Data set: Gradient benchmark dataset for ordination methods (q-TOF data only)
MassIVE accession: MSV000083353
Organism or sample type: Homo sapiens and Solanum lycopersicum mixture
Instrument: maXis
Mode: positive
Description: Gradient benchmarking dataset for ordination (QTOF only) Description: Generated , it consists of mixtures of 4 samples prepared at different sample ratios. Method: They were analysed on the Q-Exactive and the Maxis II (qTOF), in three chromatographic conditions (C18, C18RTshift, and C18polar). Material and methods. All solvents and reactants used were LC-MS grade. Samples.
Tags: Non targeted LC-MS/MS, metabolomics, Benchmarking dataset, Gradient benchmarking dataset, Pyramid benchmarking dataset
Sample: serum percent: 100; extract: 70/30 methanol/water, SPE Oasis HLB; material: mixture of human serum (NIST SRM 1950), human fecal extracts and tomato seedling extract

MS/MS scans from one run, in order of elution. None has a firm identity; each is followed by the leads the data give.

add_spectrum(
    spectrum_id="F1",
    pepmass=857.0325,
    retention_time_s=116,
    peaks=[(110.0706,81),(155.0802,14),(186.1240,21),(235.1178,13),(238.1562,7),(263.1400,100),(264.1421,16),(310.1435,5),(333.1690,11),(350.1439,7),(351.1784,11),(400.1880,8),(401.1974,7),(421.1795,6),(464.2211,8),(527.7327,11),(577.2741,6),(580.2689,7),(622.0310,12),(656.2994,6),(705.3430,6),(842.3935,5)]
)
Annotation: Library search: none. No formula scored well. Small ions: 110.0706 C5H8N3+. Often a marker: 110.0706 (histidine immonium); isomers are possible.

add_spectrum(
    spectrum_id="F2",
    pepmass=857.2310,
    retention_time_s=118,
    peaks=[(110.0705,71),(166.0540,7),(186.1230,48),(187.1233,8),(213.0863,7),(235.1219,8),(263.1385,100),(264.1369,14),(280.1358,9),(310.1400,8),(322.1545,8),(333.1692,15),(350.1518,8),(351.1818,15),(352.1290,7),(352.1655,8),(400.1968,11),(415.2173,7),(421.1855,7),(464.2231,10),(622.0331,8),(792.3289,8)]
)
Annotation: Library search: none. No formula scored well. Small ions: 110.0705 C5H8N3+. Often a marker: 110.0705 (histidine immonium); isomers are possible.

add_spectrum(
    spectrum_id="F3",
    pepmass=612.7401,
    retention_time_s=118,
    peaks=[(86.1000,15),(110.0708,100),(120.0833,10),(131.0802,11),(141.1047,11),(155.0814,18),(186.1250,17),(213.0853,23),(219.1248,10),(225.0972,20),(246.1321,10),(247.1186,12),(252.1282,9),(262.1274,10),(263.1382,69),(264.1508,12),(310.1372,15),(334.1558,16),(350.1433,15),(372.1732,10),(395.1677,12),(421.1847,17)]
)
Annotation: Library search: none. No formula scored well. Small ions: 155.0814 C7H11N2O2+, 110.0708 C5H8N3+. Often a marker: 110.0708 (histidine immonium); isomers are possible.

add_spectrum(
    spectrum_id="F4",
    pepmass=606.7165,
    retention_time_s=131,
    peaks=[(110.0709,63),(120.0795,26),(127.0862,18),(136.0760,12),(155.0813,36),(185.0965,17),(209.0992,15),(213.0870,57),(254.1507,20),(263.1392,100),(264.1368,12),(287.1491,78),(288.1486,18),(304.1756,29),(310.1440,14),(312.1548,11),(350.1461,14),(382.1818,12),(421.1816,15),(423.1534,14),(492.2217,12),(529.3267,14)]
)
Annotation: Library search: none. No formula scored well. Small ions: 155.0813 C7H11N2O2+, 136.0760 C8H10NO+, 127.0862 C6H11N2O+, 110.0709 C5H8N3+. Often a marker: 110.0709 (histidine immonium); isomers are possible.

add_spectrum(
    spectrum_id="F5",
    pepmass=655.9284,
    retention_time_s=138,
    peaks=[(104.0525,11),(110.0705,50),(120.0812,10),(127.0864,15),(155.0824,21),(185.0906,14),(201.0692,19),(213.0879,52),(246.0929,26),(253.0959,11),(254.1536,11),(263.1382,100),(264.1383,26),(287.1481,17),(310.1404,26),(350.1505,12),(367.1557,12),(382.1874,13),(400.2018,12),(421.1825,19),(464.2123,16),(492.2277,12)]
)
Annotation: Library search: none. No formula scored well. Small ions: 127.0864 C6H11N2O+, 120.0812 C8H10N+, 110.0705 C5H8N3+. Often a marker: 110.0705 (histidine immonium); isomers are possible.

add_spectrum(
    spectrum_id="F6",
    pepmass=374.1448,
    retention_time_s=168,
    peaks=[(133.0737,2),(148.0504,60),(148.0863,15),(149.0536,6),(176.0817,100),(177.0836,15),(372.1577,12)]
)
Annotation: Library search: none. Ranked ion formulas (unconfirmed): C20H19F3N3O+, score 0.11. Small ions: 148.0863 C8H10N3+.

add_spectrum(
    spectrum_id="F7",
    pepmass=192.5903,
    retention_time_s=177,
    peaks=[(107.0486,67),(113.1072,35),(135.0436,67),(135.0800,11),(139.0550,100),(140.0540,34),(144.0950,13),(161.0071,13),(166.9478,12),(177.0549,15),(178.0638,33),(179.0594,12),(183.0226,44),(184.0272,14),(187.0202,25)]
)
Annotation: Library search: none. No formula scored well.

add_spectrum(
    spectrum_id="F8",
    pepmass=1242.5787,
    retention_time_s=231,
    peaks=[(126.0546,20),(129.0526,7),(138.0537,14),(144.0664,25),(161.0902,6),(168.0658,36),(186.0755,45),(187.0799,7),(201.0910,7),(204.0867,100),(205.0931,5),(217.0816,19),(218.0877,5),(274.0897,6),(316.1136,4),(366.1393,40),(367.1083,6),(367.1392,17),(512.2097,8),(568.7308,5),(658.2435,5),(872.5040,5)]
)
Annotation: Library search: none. No formula scored well. Small ions: 168.0658 C8H10NO3+, 126.0546 C6H8NO2+.

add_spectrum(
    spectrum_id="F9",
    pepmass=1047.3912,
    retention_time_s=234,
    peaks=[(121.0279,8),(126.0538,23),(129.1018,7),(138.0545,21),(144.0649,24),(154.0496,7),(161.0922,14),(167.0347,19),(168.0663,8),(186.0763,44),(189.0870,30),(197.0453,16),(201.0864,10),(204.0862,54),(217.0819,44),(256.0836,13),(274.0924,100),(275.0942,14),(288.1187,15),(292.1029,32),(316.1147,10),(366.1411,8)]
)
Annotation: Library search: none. No formula scored well. Small ions: 161.0922 C6H13N2O3+, 154.0496 C7H8NO3+, 144.0649 C6H10NO3+, 138.0545 C7H8NO2+, 129.1018 C6H13N2O+.

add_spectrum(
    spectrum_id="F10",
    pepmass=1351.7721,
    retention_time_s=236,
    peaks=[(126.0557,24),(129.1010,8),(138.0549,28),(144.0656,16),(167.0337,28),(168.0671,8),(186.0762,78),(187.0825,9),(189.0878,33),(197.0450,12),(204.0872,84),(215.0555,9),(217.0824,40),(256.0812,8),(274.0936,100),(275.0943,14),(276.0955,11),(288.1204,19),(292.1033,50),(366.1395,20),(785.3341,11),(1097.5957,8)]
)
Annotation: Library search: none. No formula scored well. Small ions: 144.0656 C6H10NO3+, 138.0549 C7H8NO2+.

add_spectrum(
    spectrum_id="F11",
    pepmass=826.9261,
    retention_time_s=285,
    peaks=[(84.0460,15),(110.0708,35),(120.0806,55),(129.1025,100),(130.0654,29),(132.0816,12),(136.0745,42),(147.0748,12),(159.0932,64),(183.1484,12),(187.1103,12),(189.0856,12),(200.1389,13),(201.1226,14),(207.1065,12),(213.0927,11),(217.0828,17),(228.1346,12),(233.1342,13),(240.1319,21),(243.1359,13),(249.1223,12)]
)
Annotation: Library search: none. No formula scored well. Small ions: 130.0654 C9H8N+, 129.1025 C6H13N2O+, 120.0806 C8H10N+, 110.0708 C5H8N3+. Often a marker: 130.0654 (indole methylene), 120.0806 (phenylalanine immonium), 110.0708 (histidine immonium); isomers are possible.

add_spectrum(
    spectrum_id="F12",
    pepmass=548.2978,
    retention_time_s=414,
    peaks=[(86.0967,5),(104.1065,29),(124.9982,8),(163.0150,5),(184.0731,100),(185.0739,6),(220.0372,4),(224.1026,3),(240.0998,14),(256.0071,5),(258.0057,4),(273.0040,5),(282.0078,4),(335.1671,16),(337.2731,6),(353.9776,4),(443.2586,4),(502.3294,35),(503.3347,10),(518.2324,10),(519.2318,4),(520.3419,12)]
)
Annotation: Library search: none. No formula scored well. Small ions: 104.1065 C5H14NO+, 86.0967 C5H12N+. Often a marker: 104.1065 (choline); isomers are possible.

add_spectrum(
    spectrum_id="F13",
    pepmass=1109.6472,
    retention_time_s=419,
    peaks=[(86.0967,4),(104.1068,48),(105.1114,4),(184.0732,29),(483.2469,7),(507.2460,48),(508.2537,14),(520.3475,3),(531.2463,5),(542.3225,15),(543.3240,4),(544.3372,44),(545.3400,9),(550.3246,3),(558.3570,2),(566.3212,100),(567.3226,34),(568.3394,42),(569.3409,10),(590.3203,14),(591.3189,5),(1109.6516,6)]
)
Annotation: Ion formula probably C56H100N2NaO14P2+. Some main peaks are unassigned, so the spectrum may be mixed.

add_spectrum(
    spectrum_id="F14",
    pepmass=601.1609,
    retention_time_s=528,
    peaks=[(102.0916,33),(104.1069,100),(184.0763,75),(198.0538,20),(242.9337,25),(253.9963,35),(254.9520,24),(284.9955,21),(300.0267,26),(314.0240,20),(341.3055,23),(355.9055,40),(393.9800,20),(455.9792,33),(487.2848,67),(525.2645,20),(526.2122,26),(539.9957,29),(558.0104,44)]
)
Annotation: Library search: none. No formula scored well. Small ions: 104.1069 C5H14NO+, 102.0916 C5H12NO+. Often a marker: 104.1069 (choline); isomers are possible.

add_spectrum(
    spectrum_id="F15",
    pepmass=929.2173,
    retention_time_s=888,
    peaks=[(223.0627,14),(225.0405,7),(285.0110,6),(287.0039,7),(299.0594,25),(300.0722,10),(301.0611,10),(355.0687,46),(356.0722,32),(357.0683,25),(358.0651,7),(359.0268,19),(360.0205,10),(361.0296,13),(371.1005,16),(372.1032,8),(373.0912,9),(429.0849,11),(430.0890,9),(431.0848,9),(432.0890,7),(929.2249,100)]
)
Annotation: Reads as siloxane background ion.
